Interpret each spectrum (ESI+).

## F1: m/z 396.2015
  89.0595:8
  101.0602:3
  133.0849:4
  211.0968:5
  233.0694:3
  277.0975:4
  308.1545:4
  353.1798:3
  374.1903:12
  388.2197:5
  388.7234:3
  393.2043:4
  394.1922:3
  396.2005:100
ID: Low-mass fragments fit 101.0602 C5H9O2+, 89.0595 C4H9O2+. Commonly read as 89.0595 (polyethylene glycol unit), though other structures fit. Formula: undetermined. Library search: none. Eluted at 173 s.

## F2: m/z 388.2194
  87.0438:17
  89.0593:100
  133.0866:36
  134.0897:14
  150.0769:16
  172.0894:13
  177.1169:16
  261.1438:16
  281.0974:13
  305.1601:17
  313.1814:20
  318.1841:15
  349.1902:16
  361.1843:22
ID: Low-mass fragments fit 89.0593 C4H9O2+, 87.0438 C4H7O2+. Commonly read as 89.0593 (polyethylene glycol unit), though other structures fit. Formula: undetermined. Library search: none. Eluted at 173 s.

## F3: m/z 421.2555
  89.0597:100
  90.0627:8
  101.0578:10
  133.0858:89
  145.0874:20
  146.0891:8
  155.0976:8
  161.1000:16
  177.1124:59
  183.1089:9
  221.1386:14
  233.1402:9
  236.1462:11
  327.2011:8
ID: Low-mass fragments fit 133.0858 C6H13O3+, 89.0597 C4H9O2+. Commonly read as 133.0858 (polyethylene glycol unit), 89.0597 (polyethylene glycol unit), though other structures fit. Formula: undetermined. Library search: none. Eluted at 180 s.
